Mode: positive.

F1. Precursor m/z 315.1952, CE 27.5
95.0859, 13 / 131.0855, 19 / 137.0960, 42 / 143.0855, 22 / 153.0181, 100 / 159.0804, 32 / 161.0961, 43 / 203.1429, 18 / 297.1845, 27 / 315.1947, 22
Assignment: Ion formula C20H27O3+; adduct and structure open. Confidence 1.00.
Annotated peaks: m/z 95.0859 C7H11+; m/z 131.0855 C10H11+; m/z 137.0960 C9H13O+; m/z 143.0855 C11H11+; m/z 159.0804 C11H11O+; m/z 161.0961 C11H13O+; m/z 203.1429 C14H19O+; m/z 297.1845 C20H25O2+ (H2O lost); m/z 315.1947 C20H27O3+ (precursor)

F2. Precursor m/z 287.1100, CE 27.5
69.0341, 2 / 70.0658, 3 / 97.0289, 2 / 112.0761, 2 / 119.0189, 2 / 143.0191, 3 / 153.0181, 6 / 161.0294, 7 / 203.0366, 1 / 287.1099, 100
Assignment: Small ions: 112.0761 C6H10NO+, 97.0289 C5H5O2+, 69.0341 C4H5O+.

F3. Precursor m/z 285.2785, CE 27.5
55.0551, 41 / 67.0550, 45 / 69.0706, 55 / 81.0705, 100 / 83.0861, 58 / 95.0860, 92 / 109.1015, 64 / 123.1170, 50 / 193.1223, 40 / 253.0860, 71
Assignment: Ion C18H37O2+, likely [M+H]+ of C18H36O2; structure open. Confidence 0.82.
Annotated peaks: m/z 55.0551 C4H7+; m/z 67.0550 C5H7+; m/z 69.0706 C5H9+; m/z 81.0705 C6H9+; m/z 83.0861 C6H11+; m/z 95.0860 C7H11+; m/z 109.1015 C8H13+; m/z 123.1170 C9H15+

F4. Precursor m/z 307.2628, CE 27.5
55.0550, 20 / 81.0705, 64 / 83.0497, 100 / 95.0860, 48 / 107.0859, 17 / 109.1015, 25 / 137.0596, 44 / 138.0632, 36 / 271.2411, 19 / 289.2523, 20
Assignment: Tentatively 16-hydroxy-2,6,10,14-tetramethylhexadeca-2,6,14-trien-4-one, CC(C)=CC(=O)CC(C)=CCCC(C)CCCC(C)=CCO (C20H34O2, [M+H]+). Confidence 0.52.
Annotated peaks: m/z 55.0550 C4H7+; m/z 81.0705 C6H9+; m/z 83.0497 C5H7O+; m/z 95.0860 C7H11+; m/z 107.0859 C8H11+; m/z 109.1015 C8H13+; m/z 137.0596 C8H9O2+; m/z 289.2523 C20H33O+ (H2O lost)
Chance of each structure for C20H34O2 [M+H]+: 16-hydroxy-2,6,10,14-tetramethylhexadeca-2,6,14-trien-4-one, CC(C)=CC(=O)CC(C)=CCCC(C)CCCC(C)=CCO, p=52%; something else, p=48%

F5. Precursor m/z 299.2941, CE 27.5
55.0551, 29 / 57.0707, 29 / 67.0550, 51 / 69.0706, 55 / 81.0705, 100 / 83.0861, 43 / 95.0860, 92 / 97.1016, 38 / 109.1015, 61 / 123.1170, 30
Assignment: Ion C19H39O2+, likely [M+H]+ of C19H38O2; structure open. Confidence 0.85.
Annotated peaks: m/z 55.0551 C4H7+; m/z 57.0707 C4H9+; m/z 67.0550 C5H7+; m/z 69.0706 C5H9+; m/z 81.0705 C6H9+; m/z 83.0861 C6H11+; m/z 95.0860 C7H11+; m/z 97.1016 C7H13+; m/z 109.1015 C8H13+; m/z 123.1170 C9H15+
Chance of each structure for C19H38O2 [M+H]+: nonadec-10-ene-1,2-diol, CCCCCCCCC=CCCCCCCCC(O)CO, p=7%; 10-hydroxynonadecan-2-one, CCCCCCCCCC(O)CCCCCCCC(C)=O, p=5%; something else, p=88%

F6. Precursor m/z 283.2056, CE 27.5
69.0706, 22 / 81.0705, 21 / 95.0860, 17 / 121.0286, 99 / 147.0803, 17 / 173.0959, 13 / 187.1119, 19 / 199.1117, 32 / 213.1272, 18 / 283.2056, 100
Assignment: Ion formula probably C20H27O+. Confidence 0.84.
Annotated peaks: m/z 69.0706 C5H9+; m/z 81.0705 C6H9+; m/z 95.0860 C7H11+; m/z 147.0803 C10H11O+; m/z 173.0959 C12H13O+; m/z 187.1119 C13H15O+ (C7H12 lost); m/z 199.1117 C14H15O+ (C6H12 lost); m/z 213.1272 C15H17O+ (C5H10 lost); m/z 283.2056 C20H27O+ (precursor)
Chance of each structure for C20H26O [M+H]+: 3,4-didehydroretinal, CC(C=CC=C(C)C=CC1=C(C)C=CCC1(C)C)=CC=O, p=25%; something else, p=75%

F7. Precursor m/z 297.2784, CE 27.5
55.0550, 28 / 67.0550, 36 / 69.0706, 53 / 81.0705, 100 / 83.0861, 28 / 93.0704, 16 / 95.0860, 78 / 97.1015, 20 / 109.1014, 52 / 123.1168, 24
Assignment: Ion C19H37O2+, likely [M+H]+ of C19H36O2; structure open. Confidence 0.74.
Annotated peaks: m/z 55.0550 C4H7+; m/z 67.0550 C5H7+; m/z 69.0706 C5H9+; m/z 81.0705 C6H9+; m/z 83.0861 C6H11+; m/z 93.0704 C7H9+; m/z 95.0860 C7H11+; m/z 97.1015 C7H13+; m/z 109.1014 C8H13+; m/z 123.1168 C9H15+

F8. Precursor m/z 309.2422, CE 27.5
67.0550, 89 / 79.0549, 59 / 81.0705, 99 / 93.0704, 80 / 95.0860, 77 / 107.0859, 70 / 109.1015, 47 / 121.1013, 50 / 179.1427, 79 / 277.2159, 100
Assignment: Tentatively the lipid FA 18:3;O methyl ester (C19H32O3, [M+H]+). Confidence 0.62.
Annotated peaks: m/z 67.0550 C5H7+; m/z 79.0549 C6H7+; m/z 81.0705 C6H9+; m/z 93.0704 C7H9+; m/z 95.0860 C7H11+; m/z 107.0859 C8H11+; m/z 109.1015 C8H13+; m/z 121.1013 C9H13+; m/z 179.1427 C12H19O+; m/z 277.2159 C18H29O2+ (CH4O lost)

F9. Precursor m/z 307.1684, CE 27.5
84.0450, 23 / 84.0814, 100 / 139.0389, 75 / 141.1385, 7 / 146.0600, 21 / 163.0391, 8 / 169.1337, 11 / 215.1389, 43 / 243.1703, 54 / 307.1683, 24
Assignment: Candidate ion formulas, none certain: C13H27N2O4S+ (88% of fragment height). The first would be C13H26N2O4S as [M+H]+. Assuming C13H27N2O4S+: peaks explained: 243.1703 C12H23N2O3+, 215.1389 C10H19N2O3+, 169.1337 C9H17N2O+, 163.0391 C9H7O3+, 146.0600 C9H8NO+, 141.1385 C8H17N2+, 139.0389 C7H7O3+, 84.0814 C5H10N+, 84.0450 C4H6NO+.

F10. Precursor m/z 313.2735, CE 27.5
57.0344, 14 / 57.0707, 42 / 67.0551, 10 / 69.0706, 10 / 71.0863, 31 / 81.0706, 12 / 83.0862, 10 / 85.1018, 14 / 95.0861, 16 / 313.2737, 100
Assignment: Tentatively the lipid MG 16:0 (C19H38O4, [M+H-H2O]+). Confidence 0.66.
Annotated peaks: m/z 57.0344 C3H5O+; m/z 57.0707 C4H9+; m/z 67.0551 C5H7+; m/z 69.0706 C5H9+; m/z 71.0863 C5H11+; m/z 81.0706 C6H9+; m/z 83.0862 C6H11+; m/z 85.1018 C6H13+; m/z 95.0861 C7H11+; m/z 313.2737 C19H37O3+ (precursor)

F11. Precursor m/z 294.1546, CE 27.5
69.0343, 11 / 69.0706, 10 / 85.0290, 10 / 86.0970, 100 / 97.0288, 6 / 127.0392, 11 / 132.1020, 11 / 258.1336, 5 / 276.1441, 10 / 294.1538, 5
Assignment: Tentatively CC(C)CC(N)C(=O)OCC(O)C(O)C(O)C(O)C=O or a related isomer (C12H23NO7, [M+H]+). Confidence 0.53.
Annotated peaks: m/z 69.0343 C4H5O+; m/z 69.0706 C5H9+; m/z 85.0290 C4H5O2+; m/z 86.0970 C5H12N+; m/z 97.0288 C5H5O2+; m/z 127.0392 C6H7O3+; m/z 132.1020 C6H14NO2+; m/z 258.1336 C12H20NO5+ (2 H2O lost); m/z 276.1441 C12H22NO6+ (H2O lost); m/z 294.1538 C12H24NO7+ (precursor)
Chance of each structure for C12H23NO7 [M+H]+: CC(C)CC(N)C(=O)OCC(O)C(O)C(O)C(O)C=O, p=53%; CC(C)CC(N)C(=O)OCC1OC(O)C(O)C(O)C1O, p=5%; CC(C)CC(N)C(=O)OC1C(O)OC(CO)C(O)C1O, p=4%; CCC(C)C(N)C(=O)OCC(O)C(O)C(O)C(O)C=O, p=3%; CC(C)CC(N)C(=O)OC(C=O)C(O)C(O)C(O)CO, p=3%; something else, p=32%

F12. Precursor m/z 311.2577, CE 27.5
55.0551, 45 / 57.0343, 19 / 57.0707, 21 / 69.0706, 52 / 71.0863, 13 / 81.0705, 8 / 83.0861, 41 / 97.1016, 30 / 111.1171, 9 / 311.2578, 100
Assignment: Tentatively the lipid MG 16:1 (C19H36O4, [M+H-H2O]+). Confidence 0.52.
Annotated peaks: m/z 55.0551 C4H7+; m/z 57.0343 C3H5O+; m/z 57.0707 C4H9+; m/z 69.0706 C5H9+; m/z 71.0863 C5H11+; m/z 81.0705 C6H9+; m/z 83.0861 C6H11+; m/z 97.1016 C7H13+; m/z 111.1171 C8H15+; m/z 311.2578 C19H35O3+ (precursor)

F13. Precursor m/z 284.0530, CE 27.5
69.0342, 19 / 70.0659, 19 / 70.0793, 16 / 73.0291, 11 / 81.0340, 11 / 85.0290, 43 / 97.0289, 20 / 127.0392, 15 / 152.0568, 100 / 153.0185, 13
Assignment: Small ions: 127.0392 C6H7O3+, 97.0289 C5H5O2+, 85.0290 C4H5O2+, 81.0340 C5H5O+.

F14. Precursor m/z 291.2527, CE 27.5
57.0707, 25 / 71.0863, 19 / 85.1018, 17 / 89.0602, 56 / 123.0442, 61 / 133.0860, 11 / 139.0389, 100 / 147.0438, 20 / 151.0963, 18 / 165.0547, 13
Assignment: Ion formula probably C16H35O4+.

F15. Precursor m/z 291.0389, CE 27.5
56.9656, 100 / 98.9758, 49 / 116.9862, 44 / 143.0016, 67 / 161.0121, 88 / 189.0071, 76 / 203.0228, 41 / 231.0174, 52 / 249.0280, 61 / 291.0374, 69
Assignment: Likely calcium adduct ion: CaC9H15O8+. Confidence 0.93.

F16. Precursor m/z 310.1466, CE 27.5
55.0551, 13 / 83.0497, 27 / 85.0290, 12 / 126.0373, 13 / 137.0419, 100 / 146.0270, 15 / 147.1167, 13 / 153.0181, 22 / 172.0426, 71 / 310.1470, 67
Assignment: Ion C16H24NO3S+, likely [M+H]+ of C16H23NO3S; structure open. Confidence 0.83.
Annotated peaks: m/z 55.0551 C4H7+; m/z 83.0497 C5H7O+; m/z 85.0290 C4H5O2+; m/z 126.0373 C6H8NS+; m/z 137.0419 C8H9S+; m/z 146.0270 C5H8NO2S+; m/z 147.1167 C11H15+; m/z 172.0426 C7H10NO2S+; m/z 310.1470 C16H24NO3S+ (precursor)

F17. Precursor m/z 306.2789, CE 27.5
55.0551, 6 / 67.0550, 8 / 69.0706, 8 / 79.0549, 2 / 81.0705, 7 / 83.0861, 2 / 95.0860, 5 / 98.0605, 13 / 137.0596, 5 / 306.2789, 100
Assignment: Ion C20H36NO+, likely [M+H]+ of C20H35NO; structure open. Confidence 0.72.
Annotated peaks: m/z 55.0551 C4H7+; m/z 67.0550 C5H7+; m/z 69.0706 C5H9+; m/z 79.0549 C6H7+; m/z 81.0705 C6H9+; m/z 83.0861 C6H11+; m/z 95.0860 C7H11+; m/z 98.0605 C5H8NO+; m/z 306.2789 C20H36NO+ (precursor)
Chance of each structure for C20H35NO [M+H]+: 2-[(8Z,11Z)-heptadeca-8,11-dienyl]-4,5-dihydro-1,3-oxazole, CCCCCC=CCC=CCCCCCCCC1=NCCO1, p=49%; something else, p=51%

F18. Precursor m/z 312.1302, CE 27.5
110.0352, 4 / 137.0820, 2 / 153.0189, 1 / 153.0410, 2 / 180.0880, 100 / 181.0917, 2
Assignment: Likely N2,N2-Dimethylguanosine, CN(C)c1nc2c(ncn2C2OC(CO)C(O)C2O)c(=O)[nH]1 (C12H17N5O5, [M+H]+). Likely class: Purine nucleosides. Confidence 0.87.
Annotated peaks: m/z 180.0880 C7H10N5O+
Chance of each structure for C12H17N5O5 [M+H]+: N2,N2-Dimethylguanosine, CN(C)c1nc2c(ncn2C2OC(CO)C(O)C2O)c(=O)[nH]1, p=87%; something else, p=13%

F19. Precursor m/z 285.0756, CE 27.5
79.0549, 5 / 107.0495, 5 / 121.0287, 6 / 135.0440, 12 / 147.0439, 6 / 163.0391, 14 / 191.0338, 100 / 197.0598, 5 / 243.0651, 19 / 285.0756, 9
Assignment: Tentatively O=C1CC(c2ccc(O)cc2)c2cc3c(cc2O1)OCO3 or a related isomer (C16H12O5, [M+H]+). Confidence 0.50.
Annotated peaks: m/z 79.0549 C6H7+; m/z 107.0495 C7H7O+; m/z 121.0287 C7H5O2+; m/z 135.0440 C8H7O2+; m/z 147.0439 C9H7O2+; m/z 163.0391 C9H7O3+; m/z 191.0338 C10H7O4+ (C6H6O lost); m/z 197.0598 C13H9O2+ (C3H4O3 lost); m/z 243.0651 C14H11O4+ (C2H2O lost); m/z 285.0756 C16H13O5+ (precursor)
Chance of each structure for C16H12O5 [M+H]+: O=C1CC(c2ccc(O)cc2)c2cc3c(cc2O1)OCO3, p=35%; something else, p=65%

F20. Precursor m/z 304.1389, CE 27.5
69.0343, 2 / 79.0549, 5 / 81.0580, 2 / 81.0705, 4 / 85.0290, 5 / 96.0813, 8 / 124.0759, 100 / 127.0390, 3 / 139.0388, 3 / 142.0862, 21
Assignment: Ion C13H22NO7+, likely [M+H]+ of C13H21NO7; structure open. Confidence 0.77.
Annotated peaks: m/z 79.0549 C6H7+; m/z 81.0705 C6H9+; m/z 85.0290 C4H5O2+; m/z 96.0813 C6H10N+; m/z 124.0759 C7H10NO+; m/z 142.0862 C7H12NO2+

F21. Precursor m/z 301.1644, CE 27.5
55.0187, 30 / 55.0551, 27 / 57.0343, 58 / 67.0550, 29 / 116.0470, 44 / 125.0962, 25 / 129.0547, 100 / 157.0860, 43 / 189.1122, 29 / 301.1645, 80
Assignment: Ion C15H25O6+, likely [M+H]+ of C15H24O6; structure open. Confidence 0.83.
Annotated peaks: m/z 55.0187 C3H3O+; m/z 55.0551 C4H7+; m/z 57.0343 C3H5O+; m/z 67.0550 C5H7+; m/z 125.0962 C8H13O+; m/z 129.0547 C6H9O3+; m/z 157.0860 C8H13O3+; m/z 189.1122 C9H17O4+; m/z 301.1645 C15H25O6+ (precursor)
Chance of each structure for C15H24O6 [M+H]+: bis(oxiran-2-ylmethyl) nonanedioate, O=C(CCCCCCCC(=O)OCC1CO1)OCC1CO1, p=49%; 2-[[2,3-bis(oxiran-2-ylmethoxy)cyclohexyl]oxymethyl]oxirane, C1CC(OCC2CO2)C(OCC2CO2)C(OCC2CO2)C1, p=5%; something else, p=46%

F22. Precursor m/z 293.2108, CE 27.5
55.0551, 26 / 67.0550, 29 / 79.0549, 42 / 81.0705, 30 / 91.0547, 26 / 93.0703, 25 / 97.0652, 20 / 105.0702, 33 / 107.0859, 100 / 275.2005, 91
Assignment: Likely the lipid FA 18:4;O (C18H28O3, [M+H]+). Confidence 0.81.
Annotated peaks: m/z 55.0551 C4H7+; m/z 67.0550 C5H7+; m/z 79.0549 C6H7+; m/z 81.0705 C6H9+; m/z 91.0547 C7H7+; m/z 93.0703 C7H9+; m/z 97.0652 C6H9O+; m/z 105.0702 C8H9+; m/z 107.0859 C8H11+; m/z 275.2005 C18H27O2+ (H2O lost)

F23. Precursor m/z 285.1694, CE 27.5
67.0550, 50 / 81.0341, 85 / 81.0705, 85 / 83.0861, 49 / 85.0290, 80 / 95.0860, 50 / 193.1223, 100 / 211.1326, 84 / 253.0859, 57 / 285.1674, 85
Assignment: Candidate ion formulas, none certain: C15H25O5+ (73% of fragment height). The first would be C15H24O5 as [M+H]+. Assuming C15H25O5+: peaks explained: 211.1326 C12H19O3+, 193.1223 C12H17O2+, 95.0860 C7H11+, 85.0290 C4H5O2+, 83.0861 C6H11+, 81.0705 C6H9+, 81.0341 C5H5O+, 67.0550 C5H7+.

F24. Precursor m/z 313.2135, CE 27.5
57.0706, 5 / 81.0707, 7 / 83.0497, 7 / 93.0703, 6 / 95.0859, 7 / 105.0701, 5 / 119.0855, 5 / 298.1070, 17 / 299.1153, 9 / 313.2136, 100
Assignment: Small ions: 119.0855 C9H11+, 105.0701 C8H9+, 95.0859 C7H11+, 93.0703 C7H9+, 83.0497 C5H7O+.

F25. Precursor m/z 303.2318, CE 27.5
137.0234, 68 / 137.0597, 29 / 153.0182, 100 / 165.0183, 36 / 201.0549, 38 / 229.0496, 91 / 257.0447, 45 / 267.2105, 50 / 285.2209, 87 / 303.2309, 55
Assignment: Ion formula C20H31O2+; adduct and structure open. Confidence 0.99.
Annotated peaks: m/z 137.0597 C8H9O2+; m/z 267.2105 C20H27+ (2 H2O lost); m/z 285.2209 C20H29O+ (H2O lost); m/z 303.2309 C20H31O2+ (precursor)
Chance of each structure for C20H30O2 [M+H]+: Mibolerone, CC1CC2=CC(=O)CCC2C2CCC3(C)C(CCC3(C)O)C12, p=26%; C=C1CC2C3CCC(=O)C3(C)CCC2C2(C)CCC(O)CC12, p=4%; CC(=O)C1CCC2C3CCC4CC(=O)CCC4C3CCC12C, p=3%; something else, p=67%

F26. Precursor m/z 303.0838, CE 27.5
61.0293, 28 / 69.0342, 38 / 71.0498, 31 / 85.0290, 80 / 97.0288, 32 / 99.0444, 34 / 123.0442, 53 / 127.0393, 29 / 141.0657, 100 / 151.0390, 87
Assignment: Small ions: 141.0657 C6H9N2O2+, 127.0393 C6H7O3+, 123.0442 C7H7O2+, 99.0444 C5H7O2+, 97.0288 C5H5O2+, 85.0290 C4H5O2+, 71.0498 C4H7O+. Candidate ion formulas, none certain: C12H11N6O4+ (74% of fragment height).

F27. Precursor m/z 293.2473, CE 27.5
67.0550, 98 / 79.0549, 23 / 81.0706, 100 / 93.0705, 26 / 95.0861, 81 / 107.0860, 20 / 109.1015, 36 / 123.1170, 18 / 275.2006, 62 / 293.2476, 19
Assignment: Tentatively the lipid FA 18:3 methyl ester (C19H32O2, [M+H]+). Confidence 0.58.
Annotated peaks: m/z 67.0550 C5H7+; m/z 79.0549 C6H7+; m/z 81.0706 C6H9+; m/z 93.0705 C7H9+; m/z 95.0861 C7H11+; m/z 107.0860 C8H11+; m/z 109.1015 C8H13+; m/z 123.1170 C9H15+; m/z 293.2476 C19H33O2+ (precursor)

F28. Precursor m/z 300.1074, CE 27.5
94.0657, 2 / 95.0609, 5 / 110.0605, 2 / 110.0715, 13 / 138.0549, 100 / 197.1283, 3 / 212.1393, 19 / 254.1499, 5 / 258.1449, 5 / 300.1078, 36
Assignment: Precursor loses C6H10O5 to 138.0549. Small ions: 138.0549 C7H8NO2+, 110.0715 C5H8N3+, 95.0609 C5H7N2+.

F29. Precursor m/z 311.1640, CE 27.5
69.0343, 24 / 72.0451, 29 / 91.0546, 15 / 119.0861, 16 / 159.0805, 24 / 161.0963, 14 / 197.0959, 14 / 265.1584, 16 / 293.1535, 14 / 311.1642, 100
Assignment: Ion formula C20H23O3+; adduct and structure open. Confidence 1.00.
Annotated peaks: m/z 69.0343 C4H5O+; m/z 91.0546 C7H7+; m/z 119.0861 C9H11+; m/z 159.0805 C11H11O+; m/z 161.0963 C11H13O+; m/z 197.0959 C14H13O+; m/z 265.1584 C19H21O+ (CH2O2 lost); m/z 293.1535 C20H21O2+ (H2O lost); m/z 311.1642 C20H23O3+ (precursor)

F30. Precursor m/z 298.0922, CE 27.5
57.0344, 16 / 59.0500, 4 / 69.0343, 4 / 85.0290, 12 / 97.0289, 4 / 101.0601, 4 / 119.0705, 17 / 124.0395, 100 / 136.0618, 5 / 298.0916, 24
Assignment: Ion formula probably C13H16NO7+. Confidence 0.74.
Annotated peaks: m/z 57.0344 C3H5O+; m/z 85.0290 C4H5O2+; m/z 101.0601 C5H9O2+; m/z 119.0705 C5H11O3+; m/z 124.0395 C6H6NO2+; m/z 298.0916 C13H16NO7+ (precursor)

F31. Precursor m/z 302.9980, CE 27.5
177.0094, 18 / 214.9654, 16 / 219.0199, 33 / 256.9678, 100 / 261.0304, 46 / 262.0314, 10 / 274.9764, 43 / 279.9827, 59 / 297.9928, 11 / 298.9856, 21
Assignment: Likely metal adduct ion. Confidence 0.56.

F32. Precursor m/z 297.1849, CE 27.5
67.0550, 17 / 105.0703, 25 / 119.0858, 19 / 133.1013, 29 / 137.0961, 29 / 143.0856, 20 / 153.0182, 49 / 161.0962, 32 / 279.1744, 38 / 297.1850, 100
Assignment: Ion formula C20H25O2+; adduct and structure open. Confidence 1.00.
Annotated peaks: m/z 67.0550 C5H7+; m/z 105.0703 C8H9+; m/z 119.0858 C9H11+; m/z 133.1013 C10H13+; m/z 137.0961 C9H13O+; m/z 143.0856 C11H11+; m/z 161.0962 C11H13O+; m/z 279.1744 C20H23O+ (H2O lost); m/z 297.1850 C20H25O2+ (precursor)

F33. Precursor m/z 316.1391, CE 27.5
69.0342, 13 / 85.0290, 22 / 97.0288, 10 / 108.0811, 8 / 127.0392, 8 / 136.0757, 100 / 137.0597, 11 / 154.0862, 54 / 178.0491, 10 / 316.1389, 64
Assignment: Ion C14H22NO7+, likely [M+H]+ of C14H21NO7; structure open. Confidence 0.79.
Annotated peaks: m/z 69.0342 C4H5O+; m/z 85.0290 C4H5O2+; m/z 97.0288 C5H5O2+; m/z 108.0811 C7H10N+; m/z 127.0392 C6H7O3+; m/z 136.0757 C8H10NO+; m/z 137.0597 C8H9O2+; m/z 154.0862 C8H12NO2+; m/z 316.1389 C14H22NO7+ (precursor)

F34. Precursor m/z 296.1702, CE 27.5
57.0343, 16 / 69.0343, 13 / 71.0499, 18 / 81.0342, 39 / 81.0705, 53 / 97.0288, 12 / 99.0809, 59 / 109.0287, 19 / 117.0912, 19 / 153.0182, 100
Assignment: Ion formula probably C12H26NO7+. Confidence 0.57.
Annotated peaks: m/z 57.0343 C3H5O+; m/z 69.0343 C4H5O+; m/z 71.0499 C4H7O+; m/z 81.0342 C5H5O+; m/z 81.0705 C6H9+; m/z 97.0288 C5H5O2+; m/z 99.0809 C6H11O+; m/z 109.0287 C6H5O2+; m/z 117.0912 C6H13O2+; m/z 153.0182 C7H5O4+
Chance of each structure for C12H22O7 [M+NH4]+: OCC1OC(OC2CCC(O)CC2)C(O)C(O)C1O, p=5%; CC=CC(O)CCOC1OC(CO)C(O)C(O)C1O, p=4%; CCCCCC(=O)OC1OC(CO)C(O)C(O)C1O (in silico), p=4%; something else, p=87%

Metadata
Species named by the depositors: Vernicia fordii
Acquired on: Q Exactive
Study: Reference metabolome of Vernicia fordii, several tissues, redundant spectra removed
